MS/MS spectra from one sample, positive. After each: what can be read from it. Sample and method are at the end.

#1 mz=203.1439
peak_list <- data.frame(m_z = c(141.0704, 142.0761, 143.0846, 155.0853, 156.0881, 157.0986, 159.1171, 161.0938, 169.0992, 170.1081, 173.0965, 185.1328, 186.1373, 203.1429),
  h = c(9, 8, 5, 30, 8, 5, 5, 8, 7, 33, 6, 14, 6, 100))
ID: Likely formula C14H18O ([M+H]+, ion C14H19O+). Eluted at 7.5 min.
Fragment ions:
203.1429 = C14H19O+ precursor
185.1328 = C14H17+
173.0965 = C12H13O+
169.0992 = C13H13+
159.1171 = C12H15+
155.0853 = C12H11+
143.0846 = C11H11+
141.0704 = C11H9+

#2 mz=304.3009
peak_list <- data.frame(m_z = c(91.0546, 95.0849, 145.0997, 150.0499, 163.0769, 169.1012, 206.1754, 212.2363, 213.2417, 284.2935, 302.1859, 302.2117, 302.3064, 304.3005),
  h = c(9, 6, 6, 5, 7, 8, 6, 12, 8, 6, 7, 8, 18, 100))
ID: Tentative composition C21H38N+. Eluted at 7.4 min.

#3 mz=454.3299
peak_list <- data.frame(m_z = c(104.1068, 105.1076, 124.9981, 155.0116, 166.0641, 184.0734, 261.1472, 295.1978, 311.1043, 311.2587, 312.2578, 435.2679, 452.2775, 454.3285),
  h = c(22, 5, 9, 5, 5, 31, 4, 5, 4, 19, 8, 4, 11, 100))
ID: Tentative composition C22H49NO6P+. Class: Glycerophospholipids. Eluted at 7.1 min.
Fragment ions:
454.3285 = C22H49NO6P+ precursor
311.2587 = C19H35O3+
124.9981 = C2H6O4P+
104.1068 = C5H14NO+

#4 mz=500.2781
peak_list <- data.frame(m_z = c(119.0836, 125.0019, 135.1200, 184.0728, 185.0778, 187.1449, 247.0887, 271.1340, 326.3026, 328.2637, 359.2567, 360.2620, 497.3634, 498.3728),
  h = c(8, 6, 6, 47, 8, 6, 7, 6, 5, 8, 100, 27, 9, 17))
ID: Tentative composition C25H43NO7P+. Class: Glycerophospholipids. Eluted at 6.7 min.
Fragment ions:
359.2567 = C23H35O3+
328.2637 = C22H34NO+
326.3026 = C20H40NO2+
271.1340 = C17H19O3+

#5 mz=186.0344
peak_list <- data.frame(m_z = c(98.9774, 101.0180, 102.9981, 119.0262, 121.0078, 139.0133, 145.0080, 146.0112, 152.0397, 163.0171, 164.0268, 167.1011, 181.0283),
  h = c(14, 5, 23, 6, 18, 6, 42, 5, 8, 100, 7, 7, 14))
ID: Reads as metal adduct ion. Eluted at 3.1 min.

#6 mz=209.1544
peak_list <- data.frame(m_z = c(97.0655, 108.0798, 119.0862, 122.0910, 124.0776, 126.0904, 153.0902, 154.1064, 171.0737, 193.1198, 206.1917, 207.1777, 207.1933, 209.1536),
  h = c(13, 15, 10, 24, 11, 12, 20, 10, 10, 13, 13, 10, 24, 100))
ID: Tentative composition C13H21O2+. This ion alone may not settle the call. Eluted at 5.3 min.

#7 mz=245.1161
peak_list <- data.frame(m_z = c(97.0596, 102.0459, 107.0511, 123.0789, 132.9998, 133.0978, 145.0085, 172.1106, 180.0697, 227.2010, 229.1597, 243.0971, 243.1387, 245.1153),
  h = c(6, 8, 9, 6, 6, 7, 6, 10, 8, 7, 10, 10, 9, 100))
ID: Tentative composition C13H18NaO3+. This ion alone may not settle the call. Eluted at 5.7 min.

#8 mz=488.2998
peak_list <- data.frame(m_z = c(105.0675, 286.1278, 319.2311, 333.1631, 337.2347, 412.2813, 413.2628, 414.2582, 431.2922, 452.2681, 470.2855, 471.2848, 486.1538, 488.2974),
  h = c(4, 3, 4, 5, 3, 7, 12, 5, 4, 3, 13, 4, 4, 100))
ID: Tentative composition C26H43NNaO6+. Eluted at 5.7 min.
Fragment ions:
488.2974 = C26H43NNaO6+ precursor
470.2855 = C26H41NNaO5+
414.2582 = C23H37NNaO4+
413.2628 = C24H38NaO4+

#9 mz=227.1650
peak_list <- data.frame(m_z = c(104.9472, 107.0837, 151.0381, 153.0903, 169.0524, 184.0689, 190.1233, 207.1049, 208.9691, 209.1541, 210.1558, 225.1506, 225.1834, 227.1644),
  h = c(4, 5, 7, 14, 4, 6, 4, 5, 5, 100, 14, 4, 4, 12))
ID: Likely formula C13H22O3 ([M+H]+, ion C13H23O3+). Eluted at 5.2 min.
Fragment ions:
227.1644 = C13H23O3+ precursor
209.1541 = C13H21O2+
153.0903 = C9H13O2+
107.0837 = C8H11+

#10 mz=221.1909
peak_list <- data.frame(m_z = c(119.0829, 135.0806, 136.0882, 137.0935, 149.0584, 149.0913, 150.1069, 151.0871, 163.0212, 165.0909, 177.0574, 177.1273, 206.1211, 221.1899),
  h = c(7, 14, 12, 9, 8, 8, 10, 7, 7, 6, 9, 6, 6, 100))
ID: Tentative composition C15H25O+. Eluted at 5.2 min.

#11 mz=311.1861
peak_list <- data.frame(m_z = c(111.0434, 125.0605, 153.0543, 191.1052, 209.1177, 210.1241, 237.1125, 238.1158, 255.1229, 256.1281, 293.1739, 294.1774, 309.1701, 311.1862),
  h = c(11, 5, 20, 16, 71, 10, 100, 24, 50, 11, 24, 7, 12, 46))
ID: Likely formula C17H26O5 ([M+H]+, ion C17H27O5+). Eluted at 6.3 min.
Fragment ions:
311.1862 = C17H27O5+ precursor
293.1739 = C17H25O4+
255.1229 = C13H19O5+
237.1125 = C13H17O4+
209.1177 = C12H17O3+
191.1052 = C12H15O2+
153.0543 = C8H9O3+
125.0605 = C7H9O2+
111.0434 = C6H7O2+

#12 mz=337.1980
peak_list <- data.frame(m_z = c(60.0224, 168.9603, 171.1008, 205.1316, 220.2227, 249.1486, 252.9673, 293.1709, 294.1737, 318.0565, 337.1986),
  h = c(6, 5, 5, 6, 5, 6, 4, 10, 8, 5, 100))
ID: Likely C1CN(c2nc(N3CCOCC3)nc(N3CCOCC3)n2)CCO1 (C15H24N6O3, [M+H]+). A better scan would help confirm this. Eluted at 3.7 min.
Structure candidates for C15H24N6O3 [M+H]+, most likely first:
C1CN(c2nc(N3CCOCC3)nc(N3CCOCC3)n2)CCO1 (73%)
not listed (27%)
Fragment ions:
337.1986 = C15H25N6O3+ precursor
293.1709 = C13H21N6O2+
249.1486 = C11H17N6O+

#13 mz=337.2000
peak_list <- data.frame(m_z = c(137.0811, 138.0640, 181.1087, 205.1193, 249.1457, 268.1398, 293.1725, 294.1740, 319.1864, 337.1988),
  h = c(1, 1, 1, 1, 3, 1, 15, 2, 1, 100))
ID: Likely C1CN(c2nc(N3CCOCC3)nc(N3CCOCC3)n2)CCO1 (C15H24N6O3, [M+H]+). Eluted at 4.4 min.
Structure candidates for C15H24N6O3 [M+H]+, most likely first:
C1CN(c2nc(N3CCOCC3)nc(N3CCOCC3)n2)CCO1 (74%)
4-(3,5-dimorpholin-4-yl-1,2,4-triazin-6-yl)morpholine, C1CN(c2nnc(N3CCOCC3)c(N3CCOCC3)n2)CCO1 (4%)
not listed (22%)
Fragment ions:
337.1988 = C15H25N6O3+ precursor
319.1864 = C15H23N6O2+
293.1725 = C13H21N6O2+
268.1398 = C11H18N5O3+
249.1457 = C11H17N6O+
205.1193 = C9H13N6+
181.1087 = C8H13N4O+

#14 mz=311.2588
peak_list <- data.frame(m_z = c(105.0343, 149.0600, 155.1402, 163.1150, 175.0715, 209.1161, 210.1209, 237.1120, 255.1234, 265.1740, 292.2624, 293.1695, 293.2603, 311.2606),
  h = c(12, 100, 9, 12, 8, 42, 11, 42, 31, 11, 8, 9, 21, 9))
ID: Tentative composition C19H35O3+. This ion alone may not settle the call. Some main peaks are unassigned, so the spectrum may be mixed. Eluted at 6.9 min.

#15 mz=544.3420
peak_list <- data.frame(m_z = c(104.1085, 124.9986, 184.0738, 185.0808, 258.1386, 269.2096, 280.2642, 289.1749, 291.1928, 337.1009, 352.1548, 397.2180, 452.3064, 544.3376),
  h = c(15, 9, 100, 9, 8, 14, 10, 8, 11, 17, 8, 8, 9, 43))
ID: Likely formula C28H50NO7P ([M+H]+, ion C28H51NO7P+). Eluted at 7.3 min.
Fragment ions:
544.3376 = C28H51NO7P+ precursor
352.1548 = C14H27NO7P+
291.1928 = C18H27O3+
280.2642 = C18H34NO+
269.2096 = C16H29O3+
185.0808 = C9H13O4+
124.9986 = C2H6O4P+
104.1085 = C5H14NO+

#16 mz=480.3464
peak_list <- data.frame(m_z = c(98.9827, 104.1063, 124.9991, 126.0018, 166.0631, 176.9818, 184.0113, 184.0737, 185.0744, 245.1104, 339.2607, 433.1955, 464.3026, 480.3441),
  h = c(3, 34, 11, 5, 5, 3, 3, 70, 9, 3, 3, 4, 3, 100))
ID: Likely formula C24H50NO6P ([M+H]+, ion C24H51NO6P+). Eluted at 7.3 min.
Fragment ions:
480.3441 = C24H51NO6P+ precursor
166.0631 = C5H13NO3P+
124.9991 = C2H6O4P+
104.1063 = C5H14NO+
98.9827 = H4O4P+

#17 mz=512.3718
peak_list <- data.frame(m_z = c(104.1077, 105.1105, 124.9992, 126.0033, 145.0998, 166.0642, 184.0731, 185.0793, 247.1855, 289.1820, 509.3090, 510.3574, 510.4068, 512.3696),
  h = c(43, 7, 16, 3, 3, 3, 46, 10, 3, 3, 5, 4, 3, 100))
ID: Tentative composition C25H55NO7P+. Class: Glycerophospholipids. Eluted at 7.4 min.
Structure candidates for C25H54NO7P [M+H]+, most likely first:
1-O-(2-methoxyhexadecyl)-glycerol-3-phosphocholine, CCCCCCCCCCCCCCC(COCC(O)COP(=O)([O-])OCC[N+](C)(C)C)OC (29%)
CCCCCCCCCCCCCCCCCOCC(COP(=O)([O-])OCC[N+](C)(C)C)OO (5%)
CCCCCCCCCCCCCCCC(C)(O)OCC(O)COP(=O)([O-])OCC[N+](C)(C)C (4%)
not listed (62%)
Fragment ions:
512.3696 = C25H55NO7P+ precursor
145.0998 = C11H13+
124.9992 = C2H6O4P+
104.1077 = C5H14NO+

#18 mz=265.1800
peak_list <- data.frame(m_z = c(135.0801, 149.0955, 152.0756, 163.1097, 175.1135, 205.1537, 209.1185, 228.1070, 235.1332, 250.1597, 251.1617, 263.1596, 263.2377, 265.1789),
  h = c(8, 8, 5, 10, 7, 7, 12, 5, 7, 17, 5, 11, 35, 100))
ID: Tentative composition C16H25O3+. Eluted at 6.2 min.

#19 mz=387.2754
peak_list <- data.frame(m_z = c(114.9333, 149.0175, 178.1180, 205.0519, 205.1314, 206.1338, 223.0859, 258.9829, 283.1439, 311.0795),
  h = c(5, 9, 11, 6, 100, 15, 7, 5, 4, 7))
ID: Tentative composition C20H36N4NaO2+. A better scan would help confirm this. Eluted at 4.2 min.

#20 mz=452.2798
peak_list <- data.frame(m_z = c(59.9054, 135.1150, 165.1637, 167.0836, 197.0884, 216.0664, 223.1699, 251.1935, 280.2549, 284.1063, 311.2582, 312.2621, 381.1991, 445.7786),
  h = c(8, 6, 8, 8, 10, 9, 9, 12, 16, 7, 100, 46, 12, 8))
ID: Tentative composition C21H43NO7P+. Eluted at 6.8 min.
Fragment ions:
311.2582 = C19H35O3+
223.1699 = C14H23O2+
165.1637 = C12H21+
135.1150 = C10H15+

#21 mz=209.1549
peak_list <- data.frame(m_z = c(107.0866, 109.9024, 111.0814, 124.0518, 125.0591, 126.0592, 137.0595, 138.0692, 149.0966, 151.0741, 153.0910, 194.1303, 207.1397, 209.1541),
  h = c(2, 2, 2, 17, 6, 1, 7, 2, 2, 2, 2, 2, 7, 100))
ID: Likely formula C13H20O2 ([M+H]+, ion C13H21O2+). Eluted at 6.8 min.
Fragment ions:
209.1541 = C13H21O2+ precursor
153.0910 = C9H13O2+
151.0741 = C9H11O2+
149.0966 = C10H13O+
137.0595 = C8H9O2+
125.0591 = C7H9O2+
111.0814 = C7H11O+
107.0866 = C8H11+

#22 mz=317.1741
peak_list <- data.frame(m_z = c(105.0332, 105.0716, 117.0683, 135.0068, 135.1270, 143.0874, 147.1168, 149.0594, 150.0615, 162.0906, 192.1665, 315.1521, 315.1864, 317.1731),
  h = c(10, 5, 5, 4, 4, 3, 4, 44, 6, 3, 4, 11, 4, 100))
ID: Tentative composition C17H26NaO4+. Eluted at 6.6 min.
Fragment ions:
317.1731 = C17H26NaO4+ precursor
149.0594 = C9H9O2+
147.1168 = C11H15+
143.0874 = C11H11+
105.0716 = C8H9+
105.0332 = C7H5O+

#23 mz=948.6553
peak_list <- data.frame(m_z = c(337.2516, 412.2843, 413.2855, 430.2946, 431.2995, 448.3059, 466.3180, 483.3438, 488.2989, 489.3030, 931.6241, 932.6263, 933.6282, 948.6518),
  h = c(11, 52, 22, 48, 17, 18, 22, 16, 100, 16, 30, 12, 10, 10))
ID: Tentative composition C52H90N3O12+. This ion alone may not settle the call. Eluted at 5.6 min.
Fragment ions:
948.6518 = C52H90N3O12+ precursor
931.6241 = C52H87N2O12+

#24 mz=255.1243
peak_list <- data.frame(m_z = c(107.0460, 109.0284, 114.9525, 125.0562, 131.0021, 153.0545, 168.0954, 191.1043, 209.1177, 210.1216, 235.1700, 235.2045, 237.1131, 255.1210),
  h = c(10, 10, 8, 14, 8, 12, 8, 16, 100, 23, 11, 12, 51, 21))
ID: Likely formula C13H18O5 ([M+H]+, ion C13H19O5+). A better scan would help confirm this. Eluted at 6.3 min.
Structure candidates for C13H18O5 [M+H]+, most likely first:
CC(=O)C(CC(=O)O)C1=C(O)CC(C)(C)CC1=O (21%)
CC1(C)CC(=O)C(=C(O)CCCC(=O)O)C(=O)C1 (17%)
CC1(C)CC2(C)CC(=O)C1C(C(=O)O)C2C(=O)O (7%)
not listed (55%)
Fragment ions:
255.1210 = C13H19O5+ precursor
237.1131 = C13H17O4+
209.1177 = C12H17O3+
153.0545 = C8H9O3+
109.0284 = C6H5O2+

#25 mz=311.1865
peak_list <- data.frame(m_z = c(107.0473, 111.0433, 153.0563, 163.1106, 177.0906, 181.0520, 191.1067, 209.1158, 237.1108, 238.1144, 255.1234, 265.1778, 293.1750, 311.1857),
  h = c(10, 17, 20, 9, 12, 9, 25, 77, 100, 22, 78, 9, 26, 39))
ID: Tentative composition C17H27O5+. A better scan would help confirm this. Eluted at 5.7 min.
Fragment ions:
311.1857 = C17H27O5+ precursor
293.1750 = C17H25O4+
265.1778 = C16H25O3+
255.1234 = C13H19O5+
237.1108 = C13H17O4+
209.1158 = C12H17O3+
191.1067 = C12H15O2+
177.0906 = C11H13O2+
163.1106 = C11H15O+
153.0563 = C8H9O3+
111.0433 = C6H7O2+
107.0473 = C7H7O+

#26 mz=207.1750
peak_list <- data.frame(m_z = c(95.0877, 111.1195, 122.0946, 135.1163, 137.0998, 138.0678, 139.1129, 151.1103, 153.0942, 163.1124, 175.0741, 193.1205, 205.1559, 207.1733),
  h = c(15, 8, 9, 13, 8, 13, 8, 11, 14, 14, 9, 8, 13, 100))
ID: Tentative composition C14H23O+. Possibly formed in the source. Eluted at 7.6 min.

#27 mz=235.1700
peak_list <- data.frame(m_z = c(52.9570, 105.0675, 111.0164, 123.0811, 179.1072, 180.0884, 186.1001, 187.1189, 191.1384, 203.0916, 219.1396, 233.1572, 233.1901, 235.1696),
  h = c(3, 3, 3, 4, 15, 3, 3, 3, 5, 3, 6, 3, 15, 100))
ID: Tentative composition C15H23O2+. Eluted at 7.0 min.

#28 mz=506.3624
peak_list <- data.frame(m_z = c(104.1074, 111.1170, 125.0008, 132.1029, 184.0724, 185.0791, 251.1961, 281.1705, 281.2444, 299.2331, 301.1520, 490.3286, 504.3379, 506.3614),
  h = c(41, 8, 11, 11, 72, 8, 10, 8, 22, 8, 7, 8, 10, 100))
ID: Likely formula C26H52NO6P ([M+H]+, ion C26H53NO6P+). Eluted at 7.4 min.
Fragment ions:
506.3614 = C26H53NO6P+ precursor
490.3286 = C25H49NO6P+
281.2444 = C18H33O2+
132.1029 = C6H14NO2+
125.0008 = C2H6O4P+
111.1170 = C8H15+
104.1074 = C5H14NO+

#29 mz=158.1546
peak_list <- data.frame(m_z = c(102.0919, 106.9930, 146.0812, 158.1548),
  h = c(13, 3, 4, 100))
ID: Likely formula C9H19NO ([M+H]+, ion C9H20NO+). Eluted at 5.7 min.
Fragment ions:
158.1548 = C9H20NO+ precursor
102.0919 = C5H12NO+

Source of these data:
Organism or sample type: Cyanobacteria
Acquired on: maXis
Preparation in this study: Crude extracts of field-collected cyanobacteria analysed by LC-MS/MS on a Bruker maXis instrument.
Sample: material: field-collected marine cyanobacteria crude extract; method: maXis LC-MS/MS
Study: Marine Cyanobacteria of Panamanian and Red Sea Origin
Keywords: cyanobacteria
Repository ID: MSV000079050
